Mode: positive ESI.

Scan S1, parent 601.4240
# Very strong, above 50% of base peak
221.1533 [C14H21O2+]
# Strong, 20-50%
203.1427 [C14H19O+] 165.0905 [C10H13O2+]
# Medium, 5-20%
601.4272 [precursor] 440.2922 [C28H40O4+•] 365.2461 [C25H33O2+] 352.2360 340.2363 325.2208 247.1700 [C16H23O2+] 222.1562 166.0961 159.1150 157.1040 151.0736 147.0801 [C10H11O+] 145.0995 121.1008 [C9H13+]
What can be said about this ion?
Ion formula probably C40H57O4+. Eluted at 9.1 min.

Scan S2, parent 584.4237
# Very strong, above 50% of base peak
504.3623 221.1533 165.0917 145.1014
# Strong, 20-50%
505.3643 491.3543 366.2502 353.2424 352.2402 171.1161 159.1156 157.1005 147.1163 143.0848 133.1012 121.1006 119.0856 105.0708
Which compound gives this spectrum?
Fragments with one fitting formula: 171.1161 C13H15+, 157.1005 C12H13+, 147.1163 C11H15+, 145.1014 C11H13+, 143.0848 C11H11+, 133.1012 C10H13+, 121.1006 C9H13+, 119.0856 C9H11+, 105.0708 C8H9+. Eluted at 9.4 min.

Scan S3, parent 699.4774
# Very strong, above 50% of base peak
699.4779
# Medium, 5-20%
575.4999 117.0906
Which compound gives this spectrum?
Ion formula probably C39H70O8P+. The selected precursor is its M+2 isotope peak. Eluted at 9.6 min.

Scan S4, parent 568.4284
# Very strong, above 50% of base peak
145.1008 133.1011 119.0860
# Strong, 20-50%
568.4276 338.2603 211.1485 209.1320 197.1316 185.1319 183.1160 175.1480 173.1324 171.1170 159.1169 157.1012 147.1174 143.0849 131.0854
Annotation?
Fragments with one fitting formula: 173.1324 C13H17+, 171.1170 C13H15+, 159.1169 C12H15+, 157.1012 C12H13+, 147.1174 C11H15+, 145.1008 C11H13+, 143.0849 C11H11+, 133.1011 C10H13+, 131.0854 C10H11+, 119.0860 C9H11+. Eluted at 9.7 min.

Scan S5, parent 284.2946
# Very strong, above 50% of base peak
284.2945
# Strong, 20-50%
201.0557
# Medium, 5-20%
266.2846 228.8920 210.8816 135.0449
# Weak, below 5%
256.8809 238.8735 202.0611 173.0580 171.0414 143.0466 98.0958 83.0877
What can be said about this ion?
Ion formula probably C18H38NO+. Eluted at 9.8 min.

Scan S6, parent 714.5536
# Very strong, above 50% of base peak
262.2523 [C18H32N+]
# Strong, 20-50%
534.4894 [C34H64NO3+] 516.4774 [C34H62NO2+] 263.2555
# Medium, 5-20%
696.5444 [C40H74NO8+ (loss of H2O)] 535.4913 518.4904 [C34H64NO2+] 517.4811 504.4796 [C33H62NO2+] 280.2634 [C18H34NO+] 272.2589 [C16H34NO2+] 250.2519 [C17H32N+] 245.2254 [C18H29+]
# Weak, below 5%
697.5435 519.4961 505.4790 281.2665 233.2256 [C17H29+]
Identity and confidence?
A weak lead: HexCer 34:2;O3, C40H75NO9, [M+H]+. Eluted at 9.9 min.

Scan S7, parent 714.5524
# Very strong, above 50% of base peak
262.2528 [C18H32N+]
# Strong, 20-50%
516.4781 [C34H62NO2+] 263.2559
# Medium, 5-20%
696.5429 [C40H74NO8+ (loss of H2O)] 535.4899 534.4889 [C34H64NO3+] 518.4939 [C34H64NO2+] 517.4818 504.4768 [C33H62NO2+] 280.2625 [C18H34NO+] 272.2571 [C16H34NO2+] 250.2528 [C17H32N+]
# Weak, below 5%
697.5441 281.2670 264.2583 251.2553 245.2255 [C18H29+] 233.2257 [C17H29+]
Which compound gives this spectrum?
A weak lead: HexCer 34:2;O3, C40H75NO9, [M+H]+. Eluted at 10.0 min.

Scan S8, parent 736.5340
# Very strong, above 50% of base peak
736.5345 [precursor]
# Medium, 5-20%
589.4478 277.1811 [C17H25O3+]
# Weak, below 5%
611.4333 591.4553 590.4509 313.2717 278.1837 250.1856 249.1842 [C16H25O2+] 231.1744 [C16H23O+] 203.1786 [C15H23+] 183.0445 [C12H7O2+] 137.0610 117.0909 [C6H13O2+] 108.0871
Best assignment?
A weak lead: HexCer 34:2;O3, C40H75NO9, [M+Na]+. This ion alone may not settle the call. Eluted at 10.0 min.

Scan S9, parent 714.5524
# Very strong, above 50% of base peak
262.2527 [C18H32N+]
# Strong, 20-50%
516.4778 [C34H62NO2+] 263.2557
# Medium, 5-20%
696.5408 [C40H74NO8+ (loss of H2O)] 535.4916 534.4880 [C34H64NO3+] 518.4896 517.4815 504.4780 [C33H62NO2+] 280.2632 [C18H34NO+] 272.2583 [C16H34NO2+] 250.2526 [C17H32N+]
# Weak, below 5%
697.5452 519.4966 505.4793 281.2664 245.2258 [C18H29+] 233.2262 [C17H29+]
Which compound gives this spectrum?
A weak lead: HexCer 34:2;O3, C40H75NO9, [M+H]+. Eluted at 10.0 min.

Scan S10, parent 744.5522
# Very strong, above 50% of base peak
575.5053 [C37H67O4+]
# Strong, 20-50%
576.5092 170.0585 [C4H13NO4P+]
# Medium, 5-20%
741.9858 577.5057 572.4752 571.4765 239.2362 [C16H31O+] 184.0733 [C5H15NO4P+]
# Weak, below 5%
741.4838 617.4479 601.5131 313.2779 309.2396 263.2393 241.1964 148.9979 109.1006
Annotation?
Ion C41H79NO8P+, likely [M+H]+ of C41H78NO8P; structure open. Likely class: Glycerophospholipids. Eluted at 10.1 min.
Candidates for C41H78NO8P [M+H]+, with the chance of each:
19% CCCCCC=CCC=CCCCCCCCC(=O)OC(COC(=O)CCCCCCCCCCCCCCC)COP(=O)(O)OCCN(C)C
18% CCCCCC=CCC=CCCCCCCCC(=O)OCC(COP(=O)(O)OCCN(C)C)OC(=O)CCCCCCCCCCCCCCC
5% CCCCC=CCCCCCCCC(=O)OCC(COP(=O)(O)OCCN(C)C)OC(=O)CCCCCCCCCC=CCCCCCCCC
58% something else

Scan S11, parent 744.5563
# Very strong, above 50% of base peak
575.5032 [C37H67O4+]
# Strong, 20-50%
576.5071 170.0578 [C4H13NO4P+]
# Medium, 5-20%
599.5011 [C39H67O4+] 577.5154 571.4661 263.2337 184.0716 148.9982 123.1176 [C9H15+] 95.0858 [C7H11+]
# Weak, below 5%
619.4700 600.4987 575.3702 573.4887 572.4691 313.2713 194.9993
Which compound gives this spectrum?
Ion C41H79NO8P+, likely [M+H]+ of C41H78NO8P; structure open. Likely class: Glycerophospholipids. A better scan would help confirm this. Eluted at 10.1 min.
Candidates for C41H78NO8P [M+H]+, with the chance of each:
21% CCCCCC=CCC=CCCCCCCCC(=O)OCC(COP(=O)(O)OCCN(C)C)OC(=O)CCCCCCCCCCCCCCC
16% CCCCCC=CCC=CCCCCCCCC(=O)OC(COC(=O)CCCCCCCCCCCCCCC)COP(=O)(O)OCCN(C)C
3% CCCCC=CCCCCCCCC(=O)OCC(COP(=O)(O)OCCN(C)C)OC(=O)CCCCCCCCCC=CCCCCCCCC
60% something else

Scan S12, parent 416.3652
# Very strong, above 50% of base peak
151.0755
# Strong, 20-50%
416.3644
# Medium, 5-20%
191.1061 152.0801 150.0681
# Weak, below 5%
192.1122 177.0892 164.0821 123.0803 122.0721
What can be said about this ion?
Tentative formulas, best first: C24H51NO2P+ (60% of fragment height). Eluted at 10.9 min.

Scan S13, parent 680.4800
# Very strong, above 50% of base peak
663.4551 [C42H64O4P+ (loss of NH3)] 607.3907 [C38H56O4P+ (loss of C4H11N)] 551.3298 [C34H48O4P+] 495.2632 [C30H40O4P+]
# Strong, 20-50%
664.4542 608.3932 552.3355 496.2693
# Medium, 5-20%
677.4064 665.4623 609.3947 553.3317 439.2056 [C26H32O4P+]
# Weak, below 5%
678.4293 497.2621
Identity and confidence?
Likely Tris(2,4-di-tert-butylphenyl)phosphate, CC(C)(C)c1ccc(OP(=O)(Oc2ccc(C(C)(C)C)cc2C(C)(C)C)Oc2ccc(C(C)(C)C)cc2C(C)(C)C)c(C(C)(C)C)c1 (C42H63O4P, [M+NH4]+). Likely class: Organic phosphoric acids and derivatives. Eluted at 11.8 min.
Candidates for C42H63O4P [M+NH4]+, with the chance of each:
80% Tris(2,4-di-tert-butylphenyl)phosphate, CC(C)(C)c1ccc(OP(=O)(Oc2ccc(C(C)(C)C)cc2C(C)(C)C)Oc2ccc(C(C)(C)C)cc2C(C)(C)C)c(C(C)(C)C)c1
20% something else

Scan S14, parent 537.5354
# Very strong, above 50% of base peak
282.2793 [C18H36NO+]
# Strong, 20-50%
299.3044 [C18H39N2O+] 283.2816
# Medium, 5-20%
300.3077 281.2943 [C18H37N2+]
# Weak, below 5%
537.5391 [precursor] 310.3121 284.2863
Annotation?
[M+H]+ of C34H68N2O2; a weak lead is N-[2-(hexadecanoylamino)ethyl]hexadecanamide, CCCCCCCCCCCCCCCC(=O)NCCNC(=O)CCCCCCCCCCCCCCC or something close to it. Likely class: Fatty Acyls. Eluted at 12.0 min.
Candidates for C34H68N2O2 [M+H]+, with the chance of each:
68% N-[2-(hexadecanoylamino)ethyl]hexadecanamide, CCCCCCCCCCCCCCCC(=O)NCCNC(=O)CCCCCCCCCCCCCCC
32% something else

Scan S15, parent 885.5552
# Very strong, above 50% of base peak
885.5544 [precursor] 607.2554 [C35H35N4O6+] 547.2344 [C33H31N4O4+]
# Strong, 20-50%
608.2600 606.2469 [C35H34N4O6+•] 548.2383
# Medium, 5-20%
857.5562 [C54H73N4O5+ (loss of CO)] 609.2632 579.2559
# Weak, below 5%
580.2641 549.2451
Annotation?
Ion C55H73N4O6+, likely [M+H]+ of C55H72N4O6; structure open. Likely class: Tetrapyrroles and derivatives. Eluted at 12.9 min.
Candidates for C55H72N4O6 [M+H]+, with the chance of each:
30% C=CC1=C(C)C2=NC1=CC1=NC(=C(CC)C1=CO)C=c1[nH]c3c(c1C)C(=O)C(C(=O)OC)C=3C1=NC(=C2)C(C)C1CCC(=O)OCC=C(C)CCCC(C)CCCC(C)CCCC(C)C
7% C=CC1=C(C)C2=NC1=CC1=NC(=CC3=NC4=C(C5=NC(=C2)C(C)C5CCC(=O)OCC=C(C)CCCC(C)CCCC(C)CCCC(C)C)C(O)(C(=O)OC)C(=O)C4=C3C)C(CC)=C1C
4% C=CC1=C2C=C3N=C(C=c4[nH]c5c(c4C)C(=O)C(C(=O)OC)C=5C4=NC(=CC(=N2)C1=CO)C(C)C4CCC(=O)OCC=C(C)CCCC(C)CCCC(C)CCCC(C)C)C(CC)=C3C
59% something else

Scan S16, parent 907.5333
# Very strong, above 50% of base peak
629.2382 553.2219
# Strong, 20-50%
907.5351 [precursor] 630.2394 554.2260
# Medium, 5-20%
597.2126 [C34H30N4NaO5+] 555.2249
# Weak, below 5%
631.2481 628.2296 598.2145 556.2144
What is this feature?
Ion formula probably C55H72N4NaO6+. Eluted at 13.0 min.
Candidates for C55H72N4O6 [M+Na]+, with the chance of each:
13% Pheophytin-b, C=Cc1c(C)c2cc3nc(c4c5[nH]c(cc6nc(cc1[nH]2)C(C=O)=C6CC)c(C)c5C(=O)C4C(=O)OC)C(CCC(=O)OCC=C(C)CCCC(C)CCCC(C)CCCC(C)C)C3C
87% something else

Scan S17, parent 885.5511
# Very strong, above 50% of base peak
885.5563 [precursor] 607.2547 [C35H35N4O6+] 547.2355 [C33H31N4O4+]
# Strong, 20-50%
608.2573 606.2488 [C35H34N4O6+•] 548.2343
# Medium, 5-20%
857.5619 [C54H73N4O5+ (loss of CO)] 609.2697 [C35H37N4O6+] 579.2512 [C35H35N2O6+]
# Weak, below 5%
858.5584 549.2462
What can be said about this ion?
Ion C55H73N4O6+, likely [M+H]+ of C55H72N4O6; structure open. Likely class: Tetrapyrroles and derivatives. Eluted at 13.0 min.
Candidates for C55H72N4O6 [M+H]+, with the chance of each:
30% C=CC1=C(C)C2=NC1=CC1=NC(=C(CC)C1=CO)C=c1[nH]c3c(c1C)C(=O)C(C(=O)OC)C=3C1=NC(=C2)C(C)C1CCC(=O)OCC=C(C)CCCC(C)CCCC(C)CCCC(C)C
7% C=CC1=C(C)C2=NC1=CC1=NC(=CC3=NC4=C(C5=NC(=C2)C(C)C5CCC(=O)OCC=C(C)CCCC(C)CCCC(C)CCCC(C)C)C(O)(C(=O)OC)C(=O)C4=C3C)C(CC)=C1C
4% C=CC1=C2C=C3N=C(C=c4[nH]c5c(c4C)C(=O)C(C(=O)OC)C=5C4=NC(=CC(=N2)C1=CO)C(C)C4CCC(=O)OCC=C(C)CCCC(C)CCCC(C)CCCC(C)C)C(CC)=C3C
59% something else

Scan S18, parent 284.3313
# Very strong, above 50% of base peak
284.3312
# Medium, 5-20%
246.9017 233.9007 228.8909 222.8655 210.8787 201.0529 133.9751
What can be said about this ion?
Ion formula probably C19H42N+. Eluted at 13.0 min.

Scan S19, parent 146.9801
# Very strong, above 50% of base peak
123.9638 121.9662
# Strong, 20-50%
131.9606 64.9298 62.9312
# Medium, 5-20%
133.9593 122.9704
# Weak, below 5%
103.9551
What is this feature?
Reads as inorganic or metal-containing ion. Eluted at 13.1 min.

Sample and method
Source given for the study: food metagenome
Acquired on: maXis
Study design: Global FoodOmics survey of fruit and vegetable metabolomes from many different foods, extracted with ethanol and profiled by untargeted LC-MS/MS. Each food item is a separate sample, with blanks and a standard mix as controls.
Sample: extract: ethanol; material: cucumber; from Einstein bagel; treatment: raw; method: dilution 1x
Data set: GFOP - Food - Plate16 fruit/veg
Repository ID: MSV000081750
